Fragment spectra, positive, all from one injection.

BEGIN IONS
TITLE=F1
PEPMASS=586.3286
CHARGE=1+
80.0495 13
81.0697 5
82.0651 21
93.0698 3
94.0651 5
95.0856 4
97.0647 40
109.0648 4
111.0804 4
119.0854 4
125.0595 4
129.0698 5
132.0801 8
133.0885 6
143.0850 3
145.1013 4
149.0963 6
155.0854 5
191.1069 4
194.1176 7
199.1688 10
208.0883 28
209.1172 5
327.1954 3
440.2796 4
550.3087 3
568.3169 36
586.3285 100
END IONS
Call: Fragments with one fitting formula: 155.0854 C12H11+, 149.0963 C10H13O+, 143.0850 C11H11+, 129.0698 C10H9+, 125.0595 C7H9O2+, 119.0854 C9H11+, 111.0804 C7H11O+, 109.0648 C7H9O+, 97.0647 C6H9O+, 95.0856 C7H11+, 94.0651 C6H8N+, 93.0698 C7H9+, 82.0651 C5H8N+, 81.0697 C6H9+, 80.0495 C5H6N+. RT = 608 s

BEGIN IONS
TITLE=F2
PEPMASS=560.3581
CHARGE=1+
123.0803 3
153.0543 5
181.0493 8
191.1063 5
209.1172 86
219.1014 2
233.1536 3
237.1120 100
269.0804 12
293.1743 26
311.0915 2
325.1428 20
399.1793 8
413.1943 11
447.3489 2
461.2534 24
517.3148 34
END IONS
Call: No confident match or formula. RT = 662 s

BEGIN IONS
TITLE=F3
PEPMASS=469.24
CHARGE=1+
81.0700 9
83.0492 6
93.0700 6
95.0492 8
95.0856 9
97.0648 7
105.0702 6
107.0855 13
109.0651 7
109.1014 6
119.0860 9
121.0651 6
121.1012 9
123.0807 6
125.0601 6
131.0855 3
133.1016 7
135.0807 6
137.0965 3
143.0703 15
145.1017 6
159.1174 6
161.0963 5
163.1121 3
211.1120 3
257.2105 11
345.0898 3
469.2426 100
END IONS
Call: Fragments with one fitting formula: 163.1121 C11H15O+, 143.0703 C7H11O3+, 137.0965 C9H13O+, 135.0807 C9H11O+, 131.0855 C10H11+, 125.0601 C7H9O2+, 123.0807 C8H11O+, 121.1012 C9H13+, 121.0651 C8H9O+, 109.1014 C8H13+, 109.0651 C7H9O+, 107.0855 C8H11+, 105.0702 C8H9+, 97.0648 C6H9O+, 95.0856 C7H11+, 95.0492 C6H7O+, 93.0700 C7H9+, 83.0492 C5H7O+, 81.0700 C6H9+. RT = 559 s

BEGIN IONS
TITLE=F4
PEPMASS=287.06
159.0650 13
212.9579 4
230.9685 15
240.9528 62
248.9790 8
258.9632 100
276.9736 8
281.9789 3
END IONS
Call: Likely inorganic or metal-containing ion. RT = 34 s

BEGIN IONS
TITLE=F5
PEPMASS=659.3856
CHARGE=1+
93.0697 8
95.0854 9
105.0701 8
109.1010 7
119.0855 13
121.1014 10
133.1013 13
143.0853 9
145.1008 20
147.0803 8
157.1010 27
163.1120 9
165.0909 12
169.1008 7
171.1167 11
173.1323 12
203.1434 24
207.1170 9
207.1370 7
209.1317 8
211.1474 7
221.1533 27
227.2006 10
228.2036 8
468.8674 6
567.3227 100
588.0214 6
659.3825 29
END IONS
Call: Fragments with one fitting formula: 173.1323 C13H17+, 171.1167 C13H15+, 169.1008 C13H13+, 165.0909 C10H13O2+, 163.1120 C11H15O+, 157.1010 C12H13+, 143.0853 C11H11+, 121.1014 C9H13+, 119.0855 C9H11+, 109.1010 C8H13+, 105.0701 C8H9+, 95.0854 C7H11+, 93.0697 C7H9+. RT = 701 s

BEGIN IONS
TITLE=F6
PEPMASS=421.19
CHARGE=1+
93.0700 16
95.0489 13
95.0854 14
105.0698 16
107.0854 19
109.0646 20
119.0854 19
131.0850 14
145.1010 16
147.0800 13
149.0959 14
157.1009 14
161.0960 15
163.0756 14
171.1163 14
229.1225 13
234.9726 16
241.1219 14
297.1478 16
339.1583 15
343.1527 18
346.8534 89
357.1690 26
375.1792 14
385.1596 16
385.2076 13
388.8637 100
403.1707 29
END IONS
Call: Fragments with one fitting formula: 171.1163 C13H15+, 157.1009 C12H13+, 149.0959 C10H13O+, 131.0850 C10H11+, 119.0854 C9H11+, 109.0646 C7H9O+, 107.0854 C8H11+, 105.0698 C8H9+, 95.0854 C7H11+, 95.0489 C6H7O+, 93.0700 C7H9+. RT = 388 s

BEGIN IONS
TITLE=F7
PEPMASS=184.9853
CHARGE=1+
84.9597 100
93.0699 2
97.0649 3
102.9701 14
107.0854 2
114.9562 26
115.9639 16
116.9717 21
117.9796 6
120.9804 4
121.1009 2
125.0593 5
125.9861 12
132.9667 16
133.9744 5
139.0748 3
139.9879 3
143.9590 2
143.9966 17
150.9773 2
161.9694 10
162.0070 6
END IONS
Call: Likely inorganic or metal-containing ion. RT = 872 s

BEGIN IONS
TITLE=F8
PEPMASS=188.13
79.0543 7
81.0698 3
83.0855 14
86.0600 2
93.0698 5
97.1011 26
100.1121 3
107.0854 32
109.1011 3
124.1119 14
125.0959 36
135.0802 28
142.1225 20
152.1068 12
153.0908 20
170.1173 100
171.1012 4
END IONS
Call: Fragments with one fitting formula: 124.1119 C8H14N+, 83.0855 C6H11+. RT = 241 s

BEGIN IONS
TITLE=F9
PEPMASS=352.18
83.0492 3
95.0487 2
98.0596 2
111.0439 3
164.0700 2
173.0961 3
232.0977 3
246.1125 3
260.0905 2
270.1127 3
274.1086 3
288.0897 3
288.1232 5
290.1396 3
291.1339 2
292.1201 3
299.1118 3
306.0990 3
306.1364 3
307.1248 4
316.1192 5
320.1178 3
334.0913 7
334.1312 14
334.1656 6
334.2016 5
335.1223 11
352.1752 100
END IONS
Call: Fragments with one fitting formula: 111.0439 C6H7O2+, 98.0596 C5H8NO+, 95.0487 C6H7O+, 83.0492 C5H7O+. RT = 160 s

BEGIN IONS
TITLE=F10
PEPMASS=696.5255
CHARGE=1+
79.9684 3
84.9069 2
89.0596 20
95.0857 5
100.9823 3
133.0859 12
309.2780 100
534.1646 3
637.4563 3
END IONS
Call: Fragments with one fitting formula: 89.0596 C4H9O2+. RT = 686 s

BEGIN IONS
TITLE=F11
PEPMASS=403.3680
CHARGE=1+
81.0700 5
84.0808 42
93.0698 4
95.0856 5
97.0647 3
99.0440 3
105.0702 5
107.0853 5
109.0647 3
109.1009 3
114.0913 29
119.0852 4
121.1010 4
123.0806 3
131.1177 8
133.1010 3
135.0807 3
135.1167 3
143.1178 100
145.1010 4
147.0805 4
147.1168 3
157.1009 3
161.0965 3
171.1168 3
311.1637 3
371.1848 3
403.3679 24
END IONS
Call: Fragments with one fitting formula: 143.1178 C7H15N2O+, 131.1177 C6H15N2O+, 114.0913 C6H12NO+, 105.0702 C8H9+, 84.0808 C5H10N+, 81.0700 C6H9+. RT = 585 s

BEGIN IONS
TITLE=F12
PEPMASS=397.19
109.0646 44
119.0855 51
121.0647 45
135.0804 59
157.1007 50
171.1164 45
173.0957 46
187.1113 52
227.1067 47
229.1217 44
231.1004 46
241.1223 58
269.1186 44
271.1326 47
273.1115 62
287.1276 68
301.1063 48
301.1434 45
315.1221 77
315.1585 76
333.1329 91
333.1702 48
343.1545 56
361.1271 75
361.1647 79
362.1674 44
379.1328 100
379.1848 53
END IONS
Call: Likely calcium adduct ion: CaC16H36NO5Cl+. RT = 304 s

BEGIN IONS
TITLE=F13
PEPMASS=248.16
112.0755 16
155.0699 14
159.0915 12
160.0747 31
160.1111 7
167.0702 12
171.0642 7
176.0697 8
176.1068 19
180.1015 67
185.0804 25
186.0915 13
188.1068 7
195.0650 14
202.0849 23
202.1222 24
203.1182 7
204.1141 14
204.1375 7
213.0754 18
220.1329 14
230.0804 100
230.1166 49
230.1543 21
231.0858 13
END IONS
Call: Fragments with one fitting formula: 112.0755 C6H10NO+. RT = 122 s
